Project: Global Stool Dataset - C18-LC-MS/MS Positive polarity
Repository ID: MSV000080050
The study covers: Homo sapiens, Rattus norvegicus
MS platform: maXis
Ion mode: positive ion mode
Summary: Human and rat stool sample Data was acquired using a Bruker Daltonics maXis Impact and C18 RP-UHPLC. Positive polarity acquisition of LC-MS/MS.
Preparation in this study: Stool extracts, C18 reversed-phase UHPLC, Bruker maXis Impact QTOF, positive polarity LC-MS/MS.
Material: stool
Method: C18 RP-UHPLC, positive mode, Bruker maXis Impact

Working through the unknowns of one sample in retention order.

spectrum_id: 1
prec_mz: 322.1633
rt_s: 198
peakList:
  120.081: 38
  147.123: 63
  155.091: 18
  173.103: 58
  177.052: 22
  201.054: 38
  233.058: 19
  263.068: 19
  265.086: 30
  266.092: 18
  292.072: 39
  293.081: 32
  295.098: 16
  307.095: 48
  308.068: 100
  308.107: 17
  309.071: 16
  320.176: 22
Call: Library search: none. Formula: undetermined. Fragments with one fitting formula: 147.123 C5H15N4O+, 120.081 C8H10N+.

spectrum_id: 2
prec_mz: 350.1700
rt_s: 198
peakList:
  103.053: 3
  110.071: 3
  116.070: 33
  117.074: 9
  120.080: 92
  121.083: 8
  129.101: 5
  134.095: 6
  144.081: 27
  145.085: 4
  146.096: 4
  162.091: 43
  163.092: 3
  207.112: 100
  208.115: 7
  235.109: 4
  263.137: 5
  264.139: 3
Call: Tentatively Ser-Phe-Pro, NC(CO)C(=O)NC(Cc1ccccc1)C(=O)N1CCCC1C(=O)O or a related isomer (C17H23N3O5, [M+H]+). (p = 0.60).
Ranked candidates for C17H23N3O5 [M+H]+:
  60% Ser-Phe-Pro, NC(CO)C(=O)NC(Cc1ccccc1)C(=O)N1CCCC1C(=O)O
  4% Phe-Ser-Pro, NC(Cc1ccccc1)C(=O)NC(CO)C(=O)N1CCCC1C(=O)O
  36% something else

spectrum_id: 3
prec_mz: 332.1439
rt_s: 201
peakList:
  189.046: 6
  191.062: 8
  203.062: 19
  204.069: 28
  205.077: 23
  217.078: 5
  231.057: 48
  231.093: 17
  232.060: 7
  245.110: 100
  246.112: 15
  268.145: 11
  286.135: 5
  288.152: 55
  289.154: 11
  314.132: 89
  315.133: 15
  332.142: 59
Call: C17H19FN3O3+; most likely C17H18FN3O3 as [M+H]+. No structure assigned. (p = 0.80)

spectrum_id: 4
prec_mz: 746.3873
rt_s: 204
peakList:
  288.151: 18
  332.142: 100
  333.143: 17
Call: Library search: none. Formula candidates: C36H61NO13P+, score 0.12.

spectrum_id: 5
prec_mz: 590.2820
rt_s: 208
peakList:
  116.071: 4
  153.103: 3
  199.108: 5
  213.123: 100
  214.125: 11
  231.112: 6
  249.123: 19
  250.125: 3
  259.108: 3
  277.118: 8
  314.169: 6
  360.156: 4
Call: Ion formula probably C26H41N5NaO9+. Another ion of the same compound would help confirm this. (p = 0.87)

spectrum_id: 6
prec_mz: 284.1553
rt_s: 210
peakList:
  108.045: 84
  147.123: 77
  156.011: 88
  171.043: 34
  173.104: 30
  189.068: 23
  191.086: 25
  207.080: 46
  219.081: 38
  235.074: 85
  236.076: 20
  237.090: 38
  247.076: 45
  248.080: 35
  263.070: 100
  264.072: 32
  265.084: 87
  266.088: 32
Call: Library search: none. Formula: undetermined. Fragments with one fitting formula: 147.123 C5H15N4O+.

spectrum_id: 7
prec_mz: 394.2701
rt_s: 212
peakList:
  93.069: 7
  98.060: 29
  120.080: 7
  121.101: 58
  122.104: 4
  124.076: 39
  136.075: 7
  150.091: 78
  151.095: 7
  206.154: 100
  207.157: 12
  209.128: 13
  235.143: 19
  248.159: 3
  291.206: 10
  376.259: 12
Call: Ion formula probably C21H36N3O4+. (p = 0.80)

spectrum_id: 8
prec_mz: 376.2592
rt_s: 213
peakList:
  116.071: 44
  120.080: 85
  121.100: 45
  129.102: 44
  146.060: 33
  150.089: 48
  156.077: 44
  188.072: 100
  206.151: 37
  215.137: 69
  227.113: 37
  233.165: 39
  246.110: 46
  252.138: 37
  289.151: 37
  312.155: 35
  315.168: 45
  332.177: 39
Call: Ion formula probably C21H34N3O3+. Another ion of the same compound would help confirm this.

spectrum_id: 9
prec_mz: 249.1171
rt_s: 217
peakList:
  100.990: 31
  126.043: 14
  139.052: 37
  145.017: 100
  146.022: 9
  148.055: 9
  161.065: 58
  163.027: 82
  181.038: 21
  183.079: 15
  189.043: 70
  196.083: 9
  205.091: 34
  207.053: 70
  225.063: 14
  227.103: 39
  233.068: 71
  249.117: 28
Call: Probably not a sample metabolite as such: calcium adduct ion, CaC10H24NOCl+. (p = 0.53)

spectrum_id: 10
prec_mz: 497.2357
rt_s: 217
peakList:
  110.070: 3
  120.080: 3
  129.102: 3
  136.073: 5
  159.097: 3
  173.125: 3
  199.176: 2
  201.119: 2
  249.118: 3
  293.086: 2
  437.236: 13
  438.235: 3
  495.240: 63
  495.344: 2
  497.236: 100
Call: Ion formula probably C20H42KO11+. Another ion of the same compound would help confirm this.

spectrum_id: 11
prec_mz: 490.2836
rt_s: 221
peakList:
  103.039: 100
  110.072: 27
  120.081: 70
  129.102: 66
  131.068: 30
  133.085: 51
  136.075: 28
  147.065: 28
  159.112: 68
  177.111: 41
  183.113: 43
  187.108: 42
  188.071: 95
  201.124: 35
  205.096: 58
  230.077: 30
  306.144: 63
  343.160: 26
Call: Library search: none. Formula: undetermined. Fragments with one fitting formula: 120.081 C8H10N+, 103.039 C4H7O3+.

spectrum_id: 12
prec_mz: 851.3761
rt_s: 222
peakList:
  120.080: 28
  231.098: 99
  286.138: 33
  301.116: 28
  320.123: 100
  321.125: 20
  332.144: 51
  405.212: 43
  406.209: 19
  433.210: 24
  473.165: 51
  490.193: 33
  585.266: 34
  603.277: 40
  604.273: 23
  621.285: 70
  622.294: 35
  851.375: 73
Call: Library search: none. Formula: undetermined. Fragments with one fitting formula: 120.080 C8H10N+.

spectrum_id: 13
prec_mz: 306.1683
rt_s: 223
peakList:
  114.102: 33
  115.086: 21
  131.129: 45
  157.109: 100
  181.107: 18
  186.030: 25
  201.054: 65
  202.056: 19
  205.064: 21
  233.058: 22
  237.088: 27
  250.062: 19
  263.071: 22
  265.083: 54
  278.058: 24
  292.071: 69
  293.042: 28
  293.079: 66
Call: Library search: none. Formula: undetermined. Fragments with one fitting formula: 131.129 C5H15N4+, 115.086 C5H11N2O+.

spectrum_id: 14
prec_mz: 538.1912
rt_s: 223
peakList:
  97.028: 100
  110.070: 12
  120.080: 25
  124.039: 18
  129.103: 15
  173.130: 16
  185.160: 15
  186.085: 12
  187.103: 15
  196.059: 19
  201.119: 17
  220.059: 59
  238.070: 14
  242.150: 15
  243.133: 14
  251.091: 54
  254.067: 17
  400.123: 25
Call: Ion formula probably C25H32NO12+. (p = 0.80)

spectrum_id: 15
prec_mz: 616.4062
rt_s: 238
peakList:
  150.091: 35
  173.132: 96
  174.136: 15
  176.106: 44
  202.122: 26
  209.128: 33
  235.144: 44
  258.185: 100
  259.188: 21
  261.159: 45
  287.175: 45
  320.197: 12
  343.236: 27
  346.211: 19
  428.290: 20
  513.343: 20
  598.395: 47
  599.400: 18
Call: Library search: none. Formula: undetermined. Precursor loses H2O to 598.395. Fragments with one fitting formula: 173.132 C13H17+.

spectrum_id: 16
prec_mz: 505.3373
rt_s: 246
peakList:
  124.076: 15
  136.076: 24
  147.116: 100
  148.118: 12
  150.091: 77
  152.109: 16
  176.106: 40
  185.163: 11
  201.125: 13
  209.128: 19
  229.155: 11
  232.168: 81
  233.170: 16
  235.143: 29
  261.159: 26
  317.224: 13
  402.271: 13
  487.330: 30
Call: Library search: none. Formula candidates: C27H45N4O5+, score 0.29.

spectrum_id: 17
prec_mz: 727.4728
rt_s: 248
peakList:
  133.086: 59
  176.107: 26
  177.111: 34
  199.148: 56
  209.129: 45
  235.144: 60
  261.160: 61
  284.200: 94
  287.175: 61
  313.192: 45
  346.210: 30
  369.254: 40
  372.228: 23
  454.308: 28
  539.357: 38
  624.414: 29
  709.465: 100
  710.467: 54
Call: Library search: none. Formula candidates: C38H67N2O11+, score 0.18. Precursor loses H2O to 709.465.

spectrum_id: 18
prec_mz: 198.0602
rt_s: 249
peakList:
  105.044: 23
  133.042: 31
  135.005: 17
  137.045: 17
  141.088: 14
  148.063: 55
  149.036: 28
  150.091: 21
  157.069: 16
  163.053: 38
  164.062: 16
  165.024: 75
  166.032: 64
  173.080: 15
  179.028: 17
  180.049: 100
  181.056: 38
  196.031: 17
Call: Ion formula probably C9H12NO2S+. Some main peaks are unassigned, so the spectrum may be mixed.

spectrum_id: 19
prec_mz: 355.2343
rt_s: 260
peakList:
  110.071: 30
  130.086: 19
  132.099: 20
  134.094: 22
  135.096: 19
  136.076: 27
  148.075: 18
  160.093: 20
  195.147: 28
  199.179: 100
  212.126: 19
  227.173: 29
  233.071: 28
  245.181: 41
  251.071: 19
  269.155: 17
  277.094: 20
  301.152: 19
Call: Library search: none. Formula: undetermined.

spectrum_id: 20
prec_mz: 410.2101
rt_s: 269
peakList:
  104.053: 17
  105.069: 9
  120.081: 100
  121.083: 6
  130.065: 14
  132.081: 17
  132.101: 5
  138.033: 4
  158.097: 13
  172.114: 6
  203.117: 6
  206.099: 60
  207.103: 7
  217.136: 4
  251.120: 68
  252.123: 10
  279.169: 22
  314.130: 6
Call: Tentatively Met-Phe-Leu, CSCCC(N)C(=O)NC(Cc1ccccc1)C(=O)NC(CC(C)C)C(=O)O or a related isomer (C20H31N3O4S, [M+H]+). Class: Polypeptides. (p = 0.54).
Ranked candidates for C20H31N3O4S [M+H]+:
  54% Met-Phe-Leu, CSCCC(N)C(=O)NC(Cc1ccccc1)C(=O)NC(CC(C)C)C(=O)O
  6% Met-Phe-Ile, CCC(C)C(NC(=O)C(Cc1ccccc1)NC(=O)C(N)CCSC)C(=O)O
  40% something else

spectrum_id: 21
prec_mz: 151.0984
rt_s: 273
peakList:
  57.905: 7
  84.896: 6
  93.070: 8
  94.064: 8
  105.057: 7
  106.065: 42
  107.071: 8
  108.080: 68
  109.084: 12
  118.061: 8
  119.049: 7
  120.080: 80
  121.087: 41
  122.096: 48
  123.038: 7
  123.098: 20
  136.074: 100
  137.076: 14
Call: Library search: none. Formula: undetermined. Precursor loses CH2O to 121.087. Fragments with one fitting formula: 106.065 C7H8N+, 93.070 C7H9+.

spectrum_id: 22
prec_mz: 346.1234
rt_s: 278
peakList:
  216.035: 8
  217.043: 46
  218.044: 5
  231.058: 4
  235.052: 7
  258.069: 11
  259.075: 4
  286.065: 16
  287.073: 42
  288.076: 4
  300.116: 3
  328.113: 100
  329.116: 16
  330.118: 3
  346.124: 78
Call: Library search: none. Formula candidates: C17H20N3O3S+, score 0.63. The first would be C17H19N3O3S as [M+H]+. Precursor loses H2O to 328.113.

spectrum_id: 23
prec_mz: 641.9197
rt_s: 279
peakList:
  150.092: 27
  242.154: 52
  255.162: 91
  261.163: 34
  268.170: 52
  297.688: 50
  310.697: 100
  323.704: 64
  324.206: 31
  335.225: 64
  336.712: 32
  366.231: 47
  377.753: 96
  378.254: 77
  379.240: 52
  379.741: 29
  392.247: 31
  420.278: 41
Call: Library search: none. Formula: undetermined. Fragments with one fitting formula: 150.092 C9H12NO+.

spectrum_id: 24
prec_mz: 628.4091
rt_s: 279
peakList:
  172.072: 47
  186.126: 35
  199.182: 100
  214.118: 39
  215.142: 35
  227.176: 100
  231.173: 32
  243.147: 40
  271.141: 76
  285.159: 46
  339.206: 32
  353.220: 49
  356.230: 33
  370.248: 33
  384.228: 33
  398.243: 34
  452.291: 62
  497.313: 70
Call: C29H54N7O8+; most likely C29H53N7O8 as [M+H]+. No structure assigned. This scan alone may not settle the call. (p = 0.90)

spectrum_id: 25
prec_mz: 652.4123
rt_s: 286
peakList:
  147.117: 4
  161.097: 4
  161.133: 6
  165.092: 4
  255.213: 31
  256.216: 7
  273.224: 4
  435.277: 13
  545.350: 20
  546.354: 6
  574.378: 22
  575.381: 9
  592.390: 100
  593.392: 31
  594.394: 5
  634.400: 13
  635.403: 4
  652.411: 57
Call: C35H58NO10+; most likely C35H57NO10 as [M+H]+. No structure assigned.
